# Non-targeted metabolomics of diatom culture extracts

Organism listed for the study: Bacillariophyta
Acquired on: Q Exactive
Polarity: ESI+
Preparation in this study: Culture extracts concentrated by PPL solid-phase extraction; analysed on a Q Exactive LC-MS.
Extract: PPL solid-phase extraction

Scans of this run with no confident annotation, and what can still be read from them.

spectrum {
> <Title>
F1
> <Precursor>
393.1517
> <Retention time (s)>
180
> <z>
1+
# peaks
204.0881: 142 C9H10N5O+
216.0881: 945 C10H10N5O+
230.1031: 44
240.0879: 188 C12H10N5O+
242.1035: 187
257.1147: 66 C12H13N6O+
258.0984: 70 C12H12N5O2+
260.1142: 51 C12H14N5O2+
286.0935: 999 C13H12N5O3+
315.1204: 95 C14H15N6O3+ loss of C2H6O3
343.1151: 134 C15H15N6O4+ loss of CH6O2
361.1263: 64 C15H17N6O5+ loss of CH4O
393.1543: 437 C16H21N6O6+ precursor
}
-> Tentative composition C16H21N6O6+. (p = 0.61).
Ranked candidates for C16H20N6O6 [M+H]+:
  COC(=O)NC(C(=O)OC)C(O)Cc1c(C)nc2n(C)c3nc[nH]c3c(=O)n12 (0.25)
  COC(Cc1c(C)nc2n(C)c3nc[nH]c3c(=O)n12)C(NC(=O)CO)C(=O)O (in silico) (0.03)
  other (0.72)

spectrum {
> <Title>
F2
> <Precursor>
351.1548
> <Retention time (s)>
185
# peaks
242.1044: 57 C14H14N2O2+•
243.1141: 33
260.1151: 37
273.1222: 51
287.1365: 28
289.1541: 57 C16H21N2O3+ loss of CH2O3
291.1334: 88 C15H19N2O4+ loss of C2H4O2
301.1181: 145 C16H17N2O4+ loss of CH6O2
305.1123: 28
305.1492: 125 C16H21N2O4+ loss of CH2O2
315.0958: 26
319.1287: 568 C16H19N2O5+ loss of CH4O
333.1070: 60
333.1443: 115 C17H21N2O5+ loss of H2O
351.1555: 999 C17H23N2O6+ precursor
}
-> Tentative composition C17H23N2O6+. (p = 0.85)

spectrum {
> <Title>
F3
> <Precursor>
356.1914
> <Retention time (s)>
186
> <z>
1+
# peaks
87.0447: 122 C4H7O2+
89.0603: 50 C4H9O2+
99.0445: 43 C5H7O2+
103.0394: 999 C4H7O3+
103.0758: 220 C5H11O2+
119.0706: 60 C5H11O3+
133.0861: 46
147.0652: 107 C6H11O4+
163.0965: 91 C7H15O4+
191.0915: 169 C8H15O5+
207.1228: 53 C9H19O5+
235.1176: 124 C10H19O6+
265.1283: 661 C11H21O7+ loss of C3H9NO2
275.1107: 84
309.1164: 48
311.1336: 271 C12H23O9+ loss of C2H7N
339.1261: 71
356.1922: 337 C14H30NO9+ precursor
}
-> Tentative composition C14H30NO9+. (p = 0.53)

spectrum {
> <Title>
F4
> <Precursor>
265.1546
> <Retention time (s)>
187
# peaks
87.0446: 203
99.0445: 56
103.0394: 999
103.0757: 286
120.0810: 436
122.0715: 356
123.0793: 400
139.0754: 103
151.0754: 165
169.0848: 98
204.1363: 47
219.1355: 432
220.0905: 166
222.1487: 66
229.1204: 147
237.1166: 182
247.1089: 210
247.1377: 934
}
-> Fragments with one fitting formula: 139.0754 C8H11O2+, 120.0810 C8H10N+, 103.0757 C5H11O2+, 103.0394 C4H7O3+, 99.0445 C5H7O2+, 87.0446 C4H7O2+. Often a marker: 120.0810 (phenylalanine immonium); isomers are possible. No confident formula. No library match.

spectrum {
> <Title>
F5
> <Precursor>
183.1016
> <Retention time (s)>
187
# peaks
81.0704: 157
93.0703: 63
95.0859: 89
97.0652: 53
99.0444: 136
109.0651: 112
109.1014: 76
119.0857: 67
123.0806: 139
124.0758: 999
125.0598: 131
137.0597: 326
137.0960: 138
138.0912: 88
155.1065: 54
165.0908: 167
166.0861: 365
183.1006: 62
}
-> Tentative composition C10H15O3+. The call may need more than this one scan.

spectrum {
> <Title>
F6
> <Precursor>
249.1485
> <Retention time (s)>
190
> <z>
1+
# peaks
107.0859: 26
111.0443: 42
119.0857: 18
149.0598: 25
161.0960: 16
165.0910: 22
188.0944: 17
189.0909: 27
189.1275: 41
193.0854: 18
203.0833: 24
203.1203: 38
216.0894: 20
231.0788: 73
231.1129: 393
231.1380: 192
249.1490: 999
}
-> The ion is C15H21O3+.

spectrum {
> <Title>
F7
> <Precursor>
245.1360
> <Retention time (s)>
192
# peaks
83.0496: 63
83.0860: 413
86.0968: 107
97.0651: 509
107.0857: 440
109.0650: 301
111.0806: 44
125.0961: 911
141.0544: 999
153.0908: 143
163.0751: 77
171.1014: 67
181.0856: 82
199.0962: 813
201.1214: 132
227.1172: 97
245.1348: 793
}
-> Fragments with one fitting formula: 171.1014 C9H15O3+, 107.0857 C8H11+, 86.0968 C5H12N+, 83.0860 C6H11+. No confident formula. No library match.

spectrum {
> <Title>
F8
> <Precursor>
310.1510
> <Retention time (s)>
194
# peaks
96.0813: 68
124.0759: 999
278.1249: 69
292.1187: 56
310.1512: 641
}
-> Fragments with one fitting formula: 124.0759 C7H10NO+, 96.0813 C6H10N+. No confident formula. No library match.

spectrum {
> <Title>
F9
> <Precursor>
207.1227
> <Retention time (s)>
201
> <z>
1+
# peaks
85.0654: 51 C5H9O+
103.0758: 331 C5H11O2+
105.0703: 43 C8H9+
109.0652: 57 C7H9O+ loss of C2H10O4
117.0913: 175 C6H13O2+ loss of C3H6O3
119.0858: 42
123.0807: 50
131.0704: 999 C6H11O3+ loss of C3H8O2
147.0806: 44
149.0962: 48
161.0962: 68
189.1050: 74
189.1414: 46
}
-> Tentative composition C9H19O5+. (p = 0.79).
Ranked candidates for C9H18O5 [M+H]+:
  2-(2-hydroxypropoxy)propyl 2-hydroxypropanoate, CC(O)COC(C)COC(=O)C(C)O (0.13)
  CC(O)COCC(C)OC(=O)C(C)O (in silico) (0.05)
  other (0.82)

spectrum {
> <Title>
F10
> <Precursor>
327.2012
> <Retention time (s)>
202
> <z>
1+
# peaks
84.0814: 52
89.0603: 999 C4H9O2+
124.0760: 57
133.0861: 598
154.0863: 291
177.1125: 114 C8H17O4+
189.0909: 50
204.1021: 75
222.1127: 155
250.1075: 570
263.0897: 59
281.0287: 79
292.1184: 173
309.0235: 142
309.1086: 68
309.1434: 124
310.1282: 251
327.1992: 212 C14H31O8+ precursor
}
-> [M+H]+ of C14H30O8; best candidate, uncertain: heptaethylene glycol, OCCOCCOCCOCCOCCOCCOCCO. (p = 0.62).
Ranked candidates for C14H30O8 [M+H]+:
  heptaethylene glycol, OCCOCCOCCOCCOCCOCCOCCO (0.62)
  other (0.38)

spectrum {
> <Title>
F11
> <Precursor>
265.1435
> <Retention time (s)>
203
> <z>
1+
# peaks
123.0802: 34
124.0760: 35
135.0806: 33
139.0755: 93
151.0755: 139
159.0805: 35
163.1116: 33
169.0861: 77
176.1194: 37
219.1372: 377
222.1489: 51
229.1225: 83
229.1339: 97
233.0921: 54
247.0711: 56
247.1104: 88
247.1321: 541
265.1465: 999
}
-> Precursor loses H2O to 247.1321, 2 H2O to 229.1225, CH2O2 to 219.1372. Fragments with one fitting formula: 169.0861 C9H13O3+, 163.1116 C11H15O+, 151.0755 C9H11O2+, 139.0755 C8H11O2+. No confident formula. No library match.

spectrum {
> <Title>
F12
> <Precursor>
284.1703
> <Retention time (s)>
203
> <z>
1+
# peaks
89.0602: 183 C4H9O2+
103.0394: 40 C4H7O3+
117.0549: 999 C5H9O3+
133.0860: 170
161.0808: 58
267.1437: 215 C11H23O7+ loss of NH3
}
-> [M+NH4]+ of C11H22O7; best candidate, uncertain: COC(=O)COCCOCCOCCOCCO. (p = 0.69).
Ranked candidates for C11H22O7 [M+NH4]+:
  COC(=O)COCCOCCOCCOCCO (0.69)
  other (0.31)

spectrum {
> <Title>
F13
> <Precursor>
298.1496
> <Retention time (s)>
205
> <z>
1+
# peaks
103.0394: 163 C4H7O3+
103.0757: 196 C5H11O2+
117.0548: 999 C5H9O3+
161.0807: 52 C7H13O4+
223.1175: 81 C9H19O6+ loss of C2H5NO2
235.1173: 48 C10H19O6+ loss of CH5NO2
281.1230: 43 C11H21O8+ loss of NH3
}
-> [M+NH4]+ of C11H20O8; best candidate, uncertain: COC(=O)COCCOCCOCCOCC(=O)O. Likely class: Carboxylic acids and derivatives. (p = 0.57).
Ranked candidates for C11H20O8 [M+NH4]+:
  COC(=O)COCCOCCOCCOCC(=O)O (0.57)
  other (0.43)

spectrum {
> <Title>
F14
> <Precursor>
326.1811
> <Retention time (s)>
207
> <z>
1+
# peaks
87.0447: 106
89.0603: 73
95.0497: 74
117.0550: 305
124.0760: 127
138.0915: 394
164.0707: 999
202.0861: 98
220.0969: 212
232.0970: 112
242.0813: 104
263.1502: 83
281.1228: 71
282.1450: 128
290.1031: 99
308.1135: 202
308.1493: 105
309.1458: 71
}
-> Fragments with one fitting formula: 124.0760 C7H10NO+, 117.0550 C5H9O3+, 95.0497 C6H7O+. Candidate ion formulas, none certain: C13H28NO8+ (score 0.42, explains 44%). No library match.

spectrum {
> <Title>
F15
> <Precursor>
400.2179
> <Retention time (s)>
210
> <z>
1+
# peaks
86.0970: 93
87.0447: 132 C4H7O2+
89.0602: 104 C4H9O2+
103.0394: 999 C4H7O3+
103.0758: 116 C5H11O2+
133.0861: 94
147.0653: 236 C6H11O4+
191.0928: 144
235.1175: 133 C10H19O6+
279.1440: 393 C12H23O7+
301.1111: 106
309.1548: 259 C13H25O8+ loss of C3H9NO2
319.1219: 122
347.1172: 164
355.1609: 190 C14H27O10+ loss of C2H7N
365.1282: 196
383.1327: 102
400.2227: 400 C16H34NO10+ precursor
}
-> Likely formula C16H30O10 ([M+NH4]+, ion C16H34NO10+). (p = 0.82).
Ranked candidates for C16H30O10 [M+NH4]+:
  CCOC(=O)COCCOCCOCCOCCOCCOCC(=O)O (in silico) (0.14)
  COC(=O)CCOCCOCCOCCOCCOCCOCC(=O)O (0.05)
  other (0.81)

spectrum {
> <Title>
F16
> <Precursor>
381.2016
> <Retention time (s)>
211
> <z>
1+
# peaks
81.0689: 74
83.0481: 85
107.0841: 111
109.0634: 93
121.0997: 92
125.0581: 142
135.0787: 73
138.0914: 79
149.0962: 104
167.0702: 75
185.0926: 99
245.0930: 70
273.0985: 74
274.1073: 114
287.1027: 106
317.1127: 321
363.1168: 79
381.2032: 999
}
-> Fragments with one fitting formula: 138.0914 C8H12NO+. No confident formula. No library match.

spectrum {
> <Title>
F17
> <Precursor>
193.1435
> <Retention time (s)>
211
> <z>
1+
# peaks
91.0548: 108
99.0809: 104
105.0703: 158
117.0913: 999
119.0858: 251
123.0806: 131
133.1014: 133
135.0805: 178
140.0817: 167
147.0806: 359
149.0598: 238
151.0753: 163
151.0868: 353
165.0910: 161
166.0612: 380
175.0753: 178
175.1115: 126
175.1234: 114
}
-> Likely formula C9H20O4 ([M+H]+, ion C9H21O4+).

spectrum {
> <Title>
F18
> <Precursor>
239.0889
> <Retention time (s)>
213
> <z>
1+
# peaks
107.0471: 999 C5H8NaO+
133.1012: 41
137.0598: 45 C8H9O2+
147.1168: 41
161.0961: 41
175.1117: 62
177.0887: 220 C9H14NaO2+ loss of CH2O3
193.0853: 62
193.1217: 152
193.1346: 53
195.0992: 68 C9H16NaO3+ loss of CO2
221.1148: 105
239.0887: 94 C10H16NaO5+ precursor
}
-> Likely formula C10H16O5 ([M+Na]+, ion C10H16NaO5+). (p = 0.81)

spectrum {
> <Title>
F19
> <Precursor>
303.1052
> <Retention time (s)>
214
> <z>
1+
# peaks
83.0498: 51 C5H7O+
93.0704: 51 C7H9+
95.0497: 80 C6H7O+
97.0652: 46 C6H9O+
99.0446: 96 C5H7O2+
109.0652: 54 C7H9O+
119.0858: 48 C9H11+
121.1015: 50
137.0599: 46 C8H9O2+
149.0963: 58
153.0910: 64 C9H13O2+
245.0993: 112 C9H18NaO6+ loss of C2H2O2
271.0720: 50
271.1079: 89
285.0873: 204
285.1230: 318
285.1506: 51
303.1035: 999 C11H20NaO8+ precursor
}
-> Tentative composition C11H20NaO8+. A better scan would help confirm this. (p = 0.74)

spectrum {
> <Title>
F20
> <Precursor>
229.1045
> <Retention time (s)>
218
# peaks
95.0496: 125 C6H7O+
95.0860: 38 C7H11+
99.0445: 158 C5H7O2+
109.0651: 78 C7H9O+
123.0806: 72
128.0343: 100
129.0378: 90
147.0803: 45
151.0754: 55 C9H11O2+ loss of H7NaO3
153.0910: 62 C9H13O2+ loss of H5NaO3
157.0835: 66 C6H14NaO3+ loss of C3H4O2
165.0910: 113
169.0861: 38 C9H13O3+ loss of H5NaO2
169.1222: 56
183.1021: 56
193.0859: 79
211.0868: 62
229.1048: 999 C9H18NaO5+ precursor
}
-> Tentative composition C9H18NaO5+. This ion alone may not settle the call. (p = 0.74)

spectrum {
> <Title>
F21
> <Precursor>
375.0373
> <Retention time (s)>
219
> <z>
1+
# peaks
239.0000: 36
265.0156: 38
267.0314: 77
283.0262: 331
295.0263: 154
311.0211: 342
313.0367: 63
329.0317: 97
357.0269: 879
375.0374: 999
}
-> Precursor loses H2O to 357.0269, CH2O2 to 329.0317, CH2O2 + H2O to 311.0211. No confident formula. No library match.

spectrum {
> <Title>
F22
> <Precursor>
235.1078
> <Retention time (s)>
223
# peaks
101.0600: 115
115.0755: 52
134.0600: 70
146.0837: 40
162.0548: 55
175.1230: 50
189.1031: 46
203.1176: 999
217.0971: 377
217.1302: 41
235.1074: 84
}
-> The ion is C12H15N2O3+.

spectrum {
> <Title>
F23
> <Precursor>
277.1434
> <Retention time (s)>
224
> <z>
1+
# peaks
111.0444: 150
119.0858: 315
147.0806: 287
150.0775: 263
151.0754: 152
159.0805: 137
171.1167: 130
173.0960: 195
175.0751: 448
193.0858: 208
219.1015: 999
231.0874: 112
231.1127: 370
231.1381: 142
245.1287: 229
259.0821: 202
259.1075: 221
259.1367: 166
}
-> Precursor loses CH2O2 to 231.1381. Fragments with one fitting formula: 171.1167 C13H15+, 119.0858 C9H11+, 111.0444 C6H7O2+. No confident formula. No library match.

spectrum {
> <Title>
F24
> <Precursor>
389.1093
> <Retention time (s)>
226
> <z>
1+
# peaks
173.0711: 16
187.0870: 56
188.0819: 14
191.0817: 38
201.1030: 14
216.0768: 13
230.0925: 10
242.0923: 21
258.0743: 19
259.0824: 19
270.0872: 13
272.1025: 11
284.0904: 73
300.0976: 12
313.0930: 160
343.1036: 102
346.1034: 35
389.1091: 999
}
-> Precursor loses HNCO to 346.1034, CH2O2 to 343.1036. Candidate ion formulas, none certain: C17H17N4O7+ (score 0.77, explains 97%). Top candidate: [M+H]+ of C17H16N4O7. Assuming C17H17N4O7+: peaks explained: 346.1034 C16H16N3O6+, 343.1036 C16H15N4O5+, 313.0930 C15H13N4O4+, 300.0976 C15H14N3O4+, 272.1025 C14H14N3O3+, 270.0872 C14H12N3O3+, 242.0923 C13H12N3O2+, 230.0925 C12H12N3O2+, 216.0768 C11H10N3O2+, 201.1030 C12H13N2O+, 191.0817 C10H11N2O2+, 188.0819 C10H10N3O+, 187.0870 C11H11N2O+, 173.0711 C10H9N2O+. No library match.

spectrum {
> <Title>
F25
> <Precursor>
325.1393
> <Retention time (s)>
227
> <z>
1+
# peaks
81.0341: 117 C5H5O+
99.0445: 72 C5H7O2+
140.0706: 63 C7H10NO2+
168.0655: 41 C8H10NO3+
175.0867: 59 C10H11N2O+
191.0815: 999 C10H11N2O2+ from *n1c(=O)c(=O)[nH]c2cc(C)c(C)cc21
289.1179: 42 C15H17N2O4+ loss of 2 H2O
307.1285: 368 C15H19N2O5+ loss of H2O
325.1395: 253 C15H21N2O6+ precursor
}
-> [M+H]+ of C15H20N2O6, probably Quinoxalinedione + 2Methyl +, Cc1cc2[nH]c(=O)c(=O)n(CC(O)C(O)C(O)CO)c2cc1C. Likely class: Diazanaphthalenes. (p = 0.82).
Ranked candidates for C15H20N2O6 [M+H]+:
  Quinoxalinedione + 2Methyl +, Cc1cc2[nH]c(=O)c(=O)n(CC(O)C(O)C(O)CO)c2cc1C (0.82)
  other (0.18)
